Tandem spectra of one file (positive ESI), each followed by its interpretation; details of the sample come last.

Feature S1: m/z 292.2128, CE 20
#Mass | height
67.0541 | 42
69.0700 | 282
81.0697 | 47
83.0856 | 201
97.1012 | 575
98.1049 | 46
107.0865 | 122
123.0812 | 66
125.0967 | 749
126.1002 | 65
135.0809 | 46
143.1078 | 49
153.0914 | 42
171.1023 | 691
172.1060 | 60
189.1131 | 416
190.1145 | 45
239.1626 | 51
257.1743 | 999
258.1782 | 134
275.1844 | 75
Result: Tentatively neopentyl glycol azelate, CC(C)(CO)COC(=O)CCCCCCCC(=O)O (C14H26O5, [M+NH4]+). Likely class: Hydroxy acids and derivatives. Estimated probability 0.54. Elutes at 135 s.
Ranked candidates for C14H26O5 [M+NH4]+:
neopentyl glycol azelate, CC(C)(CO)COC(=O)CCCCCCCC(=O)O 0.54
9-(5-hydroxypentoxy)-9-oxononanoic acid, O=C(O)CCCCCCCC(=O)OCCCCCO 0.04
other 0.42
Peak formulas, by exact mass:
67.0541 = C5H7+
69.0700 = C5H9+
81.0697 = C6H9+
83.0856 = C6H11+
97.1012 = C7H13+
107.0865 = C8H11+
123.0812 = C8H11O+
125.0967 = C8H13O+
135.0809 = C9H11O+
143.1078 = C8H15O2+
153.0914 = C9H13O2+
189.1131 = C9H17O4+
257.1743 = C14H25O4+ loss of H2O + NH3
275.1844 = C14H27O5+ loss of NH3

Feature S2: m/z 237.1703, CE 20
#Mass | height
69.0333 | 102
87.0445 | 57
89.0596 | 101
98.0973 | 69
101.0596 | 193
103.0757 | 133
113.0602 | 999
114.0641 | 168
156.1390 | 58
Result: Best ion formula, uncertain: C11H25O5+. Estimated probability 0.53. Elutes at 134 s.
Peak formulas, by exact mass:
69.0333 = C4H5O+
87.0445 = C4H7O2+
89.0596 = C4H9O2+
101.0596 = C5H9O2+
103.0757 = C5H11O2+
113.0602 = C6H9O2+

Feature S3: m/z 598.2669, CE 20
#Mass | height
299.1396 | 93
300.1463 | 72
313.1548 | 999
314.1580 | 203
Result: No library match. Formula candidates: C32H40NO10+ 0.18. Elutes at 146 s.

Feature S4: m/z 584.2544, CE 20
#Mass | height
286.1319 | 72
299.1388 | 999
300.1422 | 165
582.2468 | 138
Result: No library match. Formula candidates: C24H42NO15+ 0.18. Elutes at 147 s.

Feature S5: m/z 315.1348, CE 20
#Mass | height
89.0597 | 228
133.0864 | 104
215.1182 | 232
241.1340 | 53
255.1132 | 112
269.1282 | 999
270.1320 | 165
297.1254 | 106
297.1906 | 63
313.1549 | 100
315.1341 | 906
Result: Best ion formula, uncertain: C17H19N2O4+. The call may need more than this one scan. Estimated probability 0.84. Elutes at 159 s.
Peak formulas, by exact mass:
215.1182 = C13H15N2O+
241.1340 = C15H17N2O+ loss of C2H2O3
255.1132 = C15H15N2O2+ loss of C2H4O2
269.1282 = C16H17N2O2+ loss of CH2O2
297.1254 = C17H17N2O3+ loss of H2O
315.1341 = precursor

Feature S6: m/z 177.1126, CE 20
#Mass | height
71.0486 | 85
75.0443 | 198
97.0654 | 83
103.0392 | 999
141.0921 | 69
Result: C8H17O4+; most likely C8H16O4 as [M+H]+. No structure assigned. Estimated probability 0.71. Elutes at 152 s.
Ranked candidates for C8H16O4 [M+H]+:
(2-butoxyethoxy)acetic acid, CCCCOCCOCC(=O)O 0.07
CC(CO)CC1OCC(O)CO1 (in silico) 0.03
other 0.90
Peak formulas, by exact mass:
71.0486 = C4H7O+
75.0443 = C3H7O2+
97.0654 = C6H9O+ loss of C2H8O3
103.0392 = C4H7O3+ loss of C4H10O
141.0921 = C8H13O2+ loss of 2 H2O

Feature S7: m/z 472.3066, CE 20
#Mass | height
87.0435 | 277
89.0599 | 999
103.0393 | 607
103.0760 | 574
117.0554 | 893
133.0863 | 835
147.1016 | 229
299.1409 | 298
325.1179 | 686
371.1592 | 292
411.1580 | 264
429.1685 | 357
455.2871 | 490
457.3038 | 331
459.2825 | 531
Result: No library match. No formula scored well. Low-mass fragments fit 103.0393 C4H7O3+, 89.0599 C4H9O2+, 87.0435 C4H7O2+. Elutes at 151 s.

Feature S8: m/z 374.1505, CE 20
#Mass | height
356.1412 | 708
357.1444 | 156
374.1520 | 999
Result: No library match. No formula scored well. Neutral losses: H2O to 356.1412. Elutes at 155 s.

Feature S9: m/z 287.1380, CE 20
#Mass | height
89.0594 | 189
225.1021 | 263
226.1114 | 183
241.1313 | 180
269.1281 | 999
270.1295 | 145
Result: C16H19N2O3+; most likely C16H18N2O3 as [M+H]+. No structure assigned. Estimated probability 0.85. Elutes at 150 s.
Peak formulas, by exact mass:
225.1021 = C14H13N2O+ loss of C2H6O2
269.1281 = C16H17N2O2+ loss of H2O

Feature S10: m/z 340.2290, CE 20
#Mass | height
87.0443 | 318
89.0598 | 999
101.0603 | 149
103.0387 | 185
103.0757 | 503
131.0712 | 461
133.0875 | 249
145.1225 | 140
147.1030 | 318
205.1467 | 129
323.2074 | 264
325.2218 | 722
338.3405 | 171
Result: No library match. No formula scored well. Low-mass fragments fit 103.0387 C4H7O3+, 89.0598 C4H9O2+, 87.0443 C4H7O2+. Elutes at 148 s.

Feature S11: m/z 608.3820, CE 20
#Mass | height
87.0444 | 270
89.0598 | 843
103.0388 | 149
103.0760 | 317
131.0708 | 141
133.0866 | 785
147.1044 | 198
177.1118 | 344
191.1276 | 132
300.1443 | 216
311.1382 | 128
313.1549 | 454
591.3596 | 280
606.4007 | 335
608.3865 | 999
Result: Best ion formula, uncertain: C26H58NO14+. Estimated probability 0.52. The spectrum may be mixed. Elutes at 148 s.
Peak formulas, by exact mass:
87.0444 = C4H7O2+
89.0598 = C4H9O2+
103.0388 = C4H7O3+
103.0760 = C5H11O2+
131.0708 = C6H11O3+
133.0866 = C6H13O3+
177.1118 = C8H17O4+
191.1276 = C9H19O4+
300.1443 = C14H22NO6+
591.3596 = C26H55O14+ loss of NH3
608.3865 = precursor

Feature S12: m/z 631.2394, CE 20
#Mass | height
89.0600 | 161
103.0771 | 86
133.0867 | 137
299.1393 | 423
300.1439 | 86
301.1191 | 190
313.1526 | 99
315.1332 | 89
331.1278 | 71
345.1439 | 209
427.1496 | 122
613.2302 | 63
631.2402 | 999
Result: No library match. Formula candidates: C25H44O16P+ 0.39. Neutral losses: H2O to 613.2302. Low-mass fragments fit 103.0771 C5H11O2+, 89.0600 C4H9O2+. Elutes at 162 s.

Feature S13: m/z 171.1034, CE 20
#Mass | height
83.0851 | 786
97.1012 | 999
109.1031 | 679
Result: Composition C9H15O3+; not identified further. This scan alone may not settle the call. Estimated probability 0.98. Elutes at 142 s.
Peak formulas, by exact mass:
83.0851 = C6H11+ loss of C3H4O3
97.1012 = C7H13+ loss of C2H2O3

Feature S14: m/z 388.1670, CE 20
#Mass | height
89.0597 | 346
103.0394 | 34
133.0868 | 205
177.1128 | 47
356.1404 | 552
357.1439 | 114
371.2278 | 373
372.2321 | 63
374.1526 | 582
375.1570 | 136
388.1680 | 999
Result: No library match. No formula scored well. Neutral losses: CH4O to 356.1404. Low-mass fragments fit 103.0394 C4H7O3+, 89.0597 C4H9O2+. Elutes at 161 s.

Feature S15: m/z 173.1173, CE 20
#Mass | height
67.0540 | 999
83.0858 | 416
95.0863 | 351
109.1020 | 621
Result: C9H17O3+; most likely C9H16O3 as [M+H]+. No structure assigned. Estimated probability 0.84. Elutes at 144 s.
Peak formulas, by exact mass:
67.0540 = C5H7+
83.0858 = C6H11+ loss of C3H6O3
95.0863 = C7H11+ loss of C2H6O3
109.1020 = C8H13+ loss of CH2O2 + H2O

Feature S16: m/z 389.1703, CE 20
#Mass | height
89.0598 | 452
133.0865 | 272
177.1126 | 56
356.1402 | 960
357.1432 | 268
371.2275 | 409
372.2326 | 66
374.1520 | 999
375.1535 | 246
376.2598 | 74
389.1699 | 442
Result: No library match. Formula candidates: C20H25N2O6+ 0.35. Low-mass fragments fit 89.0598 C4H9O2+. Elutes at 163 s.

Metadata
Source: Homo sapiens
MS platform: Bruker Impact II QqTOF
Method: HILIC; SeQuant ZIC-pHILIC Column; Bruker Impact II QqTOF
Clinical group: decompensated NAFLD-related cirrhosis
Material: serum
Sample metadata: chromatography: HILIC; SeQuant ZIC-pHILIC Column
Project: Cirrhosis-related metabolomics study
